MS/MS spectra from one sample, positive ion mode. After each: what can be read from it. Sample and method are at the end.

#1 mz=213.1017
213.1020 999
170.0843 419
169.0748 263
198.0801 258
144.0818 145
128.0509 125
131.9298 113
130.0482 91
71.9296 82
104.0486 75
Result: Ion formula C13H13N2O+; adduct and structure open. A better scan would help confirm this. Retention time: 27.5 min.

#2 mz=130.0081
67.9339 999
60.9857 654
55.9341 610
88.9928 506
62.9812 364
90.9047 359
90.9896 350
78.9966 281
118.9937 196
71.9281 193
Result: Reads as inorganic or metal-containing ion. Confidence 0.65. Retention time: 27.6 min.

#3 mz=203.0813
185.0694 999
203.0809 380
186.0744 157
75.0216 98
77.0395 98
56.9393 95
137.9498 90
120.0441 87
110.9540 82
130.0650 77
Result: Ion formula C11H11N2O2+; adduct and structure open. A better scan would help confirm this. Retention time: 27.6 min.

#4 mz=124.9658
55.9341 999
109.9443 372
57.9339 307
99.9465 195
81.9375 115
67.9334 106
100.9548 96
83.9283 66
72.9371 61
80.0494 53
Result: Reads as inorganic or metal-containing ion. Confidence 0.80. Retention time: 27.6 min.

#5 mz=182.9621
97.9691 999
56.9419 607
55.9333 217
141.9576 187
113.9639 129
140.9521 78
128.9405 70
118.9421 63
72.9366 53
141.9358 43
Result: Reads as inorganic or metal-containing ion. Confidence 0.80. Retention time: 27.6 min.

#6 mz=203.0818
185.0713 999 C11H9N2O+ loss of H2O
130.0647 330 C9H8N+ loss of C2H3NO2
143.9690 164
77.0409 154
84.9583 148
103.0549 145 C8H7+ loss of C3H4N2O2
122.9704 124
72.0433 118
115.0553 118 C9H7+ loss of C2H4N2O2
82.0262 112
Result: Tentatively Vasicinone, O=c1c2ccccc2nc2n1CCC2O (C11H10N2O2, [M+H]+). Confidence 0.57. Retention time: 27.6 min.
Possible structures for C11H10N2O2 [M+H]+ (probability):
Vasicinone, O=c1c2ccccc2nc2n1CCC2O (0.57)
not listed (0.43)

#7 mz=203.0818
185.0716 999 C11H9N2O+ loss of H2O
203.0816 608 C11H11N2O2+ (precursor)
186.0763 150
66.0442 85
155.0630 80
73.9505 69
140.0510 69
94.0752 67
70.9566 65
105.0357 65
Result: Tentatively Vasicinone, O=c1c2ccccc2nc2n1CCC2O (C11H10N2O2, [M+H]+). Confidence 0.57. Retention time: 27.6 min.
Possible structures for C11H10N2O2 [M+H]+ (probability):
Vasicinone, O=c1c2ccccc2nc2n1CCC2O (0.57)
2-(1H-pyrazin-4-yl)benzoic acid, O=C(O)c1ccccc1N1C=CNC=C1 (0.04)
N-(2-methyl-1,3-benzoxazol-4-yl)prop-2-enamide, C=CC(=O)Nc1cccc2oc(C)nc12 (0.04)
not listed (0.35)

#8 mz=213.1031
213.1017 999 C13H13N2O+ (precursor)
170.0835 451 C11H10N2+•
169.0760 401 C11H9N2+ loss of C2H4O
198.0775 250
131.9301 157
143.0731 109 C10H9N+•
90.9028 84
70.0670 82
185.0679 76
115.0540 73 C9H7+ loss of C4H6N2O
Result: C13H13N2O+; most likely C13H12N2O as [M+H]+. No structure assigned. A better scan would help confirm this. Confidence 0.82. Retention time: 27.6 min.
Possible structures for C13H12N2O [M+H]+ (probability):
Harmine, COc1ccc2c(c1)[nH]c1c(C)nccc12 (0.26)
6-Methoxyharman, COc1ccc2[nH]c3c(C)nccc3c2c1 (0.16)
7-methoxy-1-methyl-2H-pyrido[3,4-b]indole, COc1ccc2c3cc[nH]c(C)c-3nc2c1 (0.09)
not listed (0.49)

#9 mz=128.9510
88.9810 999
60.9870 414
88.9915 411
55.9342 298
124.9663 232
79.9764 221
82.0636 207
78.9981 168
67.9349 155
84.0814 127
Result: Reads as inorganic or metal-containing ion. Confidence 0.80. Retention time: 27.6 min.

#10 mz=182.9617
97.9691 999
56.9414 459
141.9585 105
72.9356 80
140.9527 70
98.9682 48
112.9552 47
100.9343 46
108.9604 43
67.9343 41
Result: Reads as inorganic or metal-containing ion. Confidence 0.80. Retention time: 27.6 min.

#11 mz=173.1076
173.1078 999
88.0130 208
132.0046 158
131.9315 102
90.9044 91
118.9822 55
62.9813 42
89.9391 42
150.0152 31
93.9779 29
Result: Ion formula probably C11H13N2+. A better scan would help confirm this. Retention time: 27.6 min.

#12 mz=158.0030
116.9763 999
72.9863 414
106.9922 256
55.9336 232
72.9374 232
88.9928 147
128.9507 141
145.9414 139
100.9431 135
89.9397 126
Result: Reads as inorganic or metal-containing ion. Confidence 0.80. Retention time: 27.6 min.

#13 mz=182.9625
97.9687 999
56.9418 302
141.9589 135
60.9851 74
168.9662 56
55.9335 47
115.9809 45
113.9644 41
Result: Reads as inorganic or metal-containing ion. Confidence 0.80. Retention time: 27.6 min.

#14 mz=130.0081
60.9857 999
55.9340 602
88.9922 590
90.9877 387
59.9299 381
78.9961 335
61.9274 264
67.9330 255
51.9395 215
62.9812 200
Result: Reads as inorganic or metal-containing ion. A better scan would help confirm this. Confidence 0.77. Retention time: 27.6 min.

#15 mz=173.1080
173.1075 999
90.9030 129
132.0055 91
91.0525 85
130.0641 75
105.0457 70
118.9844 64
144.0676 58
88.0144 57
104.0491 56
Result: Ion formula probably C11H13N2+. A better scan would help confirm this. Retention time: 27.6 min.

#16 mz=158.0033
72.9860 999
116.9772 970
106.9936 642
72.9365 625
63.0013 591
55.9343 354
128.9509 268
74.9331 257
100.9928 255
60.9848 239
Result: Reads as inorganic or metal-containing ion. Confidence 0.80. Retention time: 27.6 min.

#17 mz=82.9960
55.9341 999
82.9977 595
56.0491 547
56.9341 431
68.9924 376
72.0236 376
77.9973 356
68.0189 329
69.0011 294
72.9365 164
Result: Reads as inorganic or metal-containing ion. A better scan would help confirm this. Confidence 0.78. Retention time: 27.6 min.

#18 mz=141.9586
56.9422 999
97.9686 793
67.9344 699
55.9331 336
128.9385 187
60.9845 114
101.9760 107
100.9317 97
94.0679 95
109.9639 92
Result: Reads as inorganic or metal-containing ion. Confidence 0.80. Retention time: 27.6 min.

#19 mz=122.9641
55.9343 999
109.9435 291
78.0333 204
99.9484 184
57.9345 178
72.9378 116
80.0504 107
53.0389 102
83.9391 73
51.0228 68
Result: Reads as inorganic or metal-containing ion. Confidence 0.80. Retention time: 27.6 min.

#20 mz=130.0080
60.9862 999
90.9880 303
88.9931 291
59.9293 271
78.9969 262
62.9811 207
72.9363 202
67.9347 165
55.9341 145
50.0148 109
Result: Reads as inorganic or metal-containing ion. A better scan would help confirm this. Confidence 0.75. Retention time: 27.6 min.

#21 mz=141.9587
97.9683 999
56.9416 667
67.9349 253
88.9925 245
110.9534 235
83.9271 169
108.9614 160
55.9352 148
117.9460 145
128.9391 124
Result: Reads as inorganic or metal-containing ion. Confidence 0.65. Retention time: 27.7 min.

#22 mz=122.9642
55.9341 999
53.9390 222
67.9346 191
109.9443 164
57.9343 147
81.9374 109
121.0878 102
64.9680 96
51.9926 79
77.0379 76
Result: Reads as inorganic or metal-containing ion. Confidence 0.80. Retention time: 27.7 min.

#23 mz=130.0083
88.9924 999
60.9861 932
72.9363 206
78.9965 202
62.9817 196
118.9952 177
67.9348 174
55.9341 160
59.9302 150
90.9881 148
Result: Reads as inorganic or metal-containing ion. A better scan would help confirm this. Confidence 0.78. Retention time: 27.7 min.

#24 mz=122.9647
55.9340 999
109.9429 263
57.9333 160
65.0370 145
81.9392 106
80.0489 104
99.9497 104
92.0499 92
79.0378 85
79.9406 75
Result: Reads as inorganic or metal-containing ion. Confidence 0.80. Retention time: 27.7 min.

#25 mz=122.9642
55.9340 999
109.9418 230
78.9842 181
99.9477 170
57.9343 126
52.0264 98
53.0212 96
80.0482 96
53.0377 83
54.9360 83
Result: Reads as inorganic or metal-containing ion. Confidence 0.80. Retention time: 27.7 min.

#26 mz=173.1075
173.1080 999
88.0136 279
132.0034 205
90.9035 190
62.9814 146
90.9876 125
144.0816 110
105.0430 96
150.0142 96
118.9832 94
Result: Ion formula probably C11H13N2+. A better scan would help confirm this. Retention time: 27.7 min.

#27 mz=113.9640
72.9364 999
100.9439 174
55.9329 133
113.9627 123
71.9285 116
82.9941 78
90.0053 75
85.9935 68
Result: Reads as inorganic or metal-containing ion. Confidence 0.80. Retention time: 27.7 min.

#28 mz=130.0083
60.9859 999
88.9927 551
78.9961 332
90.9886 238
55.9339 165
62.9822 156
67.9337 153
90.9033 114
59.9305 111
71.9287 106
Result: Reads as inorganic or metal-containing ion. A better scan would help confirm this. Confidence 0.78. Retention time: 27.7 min.

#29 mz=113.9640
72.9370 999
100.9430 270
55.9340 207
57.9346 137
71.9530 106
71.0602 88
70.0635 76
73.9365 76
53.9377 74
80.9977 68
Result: Reads as inorganic or metal-containing ion. Confidence 0.80. Retention time: 27.7 min.

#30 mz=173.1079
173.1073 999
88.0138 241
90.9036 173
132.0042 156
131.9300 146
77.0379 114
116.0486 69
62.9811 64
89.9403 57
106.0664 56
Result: Ion formula probably C11H13N2+. A better scan would help confirm this. Retention time: 27.7 min.

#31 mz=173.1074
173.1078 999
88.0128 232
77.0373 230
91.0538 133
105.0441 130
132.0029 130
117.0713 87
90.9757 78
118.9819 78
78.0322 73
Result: Ion formula probably C11H13N2+. Retention time: 27.7 min.

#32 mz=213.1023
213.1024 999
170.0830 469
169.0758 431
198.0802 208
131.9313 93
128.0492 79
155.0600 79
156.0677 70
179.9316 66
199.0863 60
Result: Ion formula C13H13N2O+; adduct and structure open. A better scan would help confirm this. Retention time: 27.7 min.

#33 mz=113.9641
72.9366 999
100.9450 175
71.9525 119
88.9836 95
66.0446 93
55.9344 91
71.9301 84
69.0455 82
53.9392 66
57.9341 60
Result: Reads as inorganic or metal-containing ion. Confidence 0.80. Retention time: 27.7 min.

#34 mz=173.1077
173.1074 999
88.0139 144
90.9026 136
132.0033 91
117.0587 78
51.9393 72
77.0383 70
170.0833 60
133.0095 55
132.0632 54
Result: Ion formula probably C11H13N2+. A better scan would help confirm this. Retention time: 27.7 min.

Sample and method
Sample origin: Pseudomonas aeruginosa
Instrument: timsTOF Pro
Run details: time: grown to OD600 about 2; extract: methanol; medium: LB medium; method: reversed-phase C18 LC-MS, ESI positive, timsTOF Pro; strain: isolate ESP058; material: bacterial cell pellet
Data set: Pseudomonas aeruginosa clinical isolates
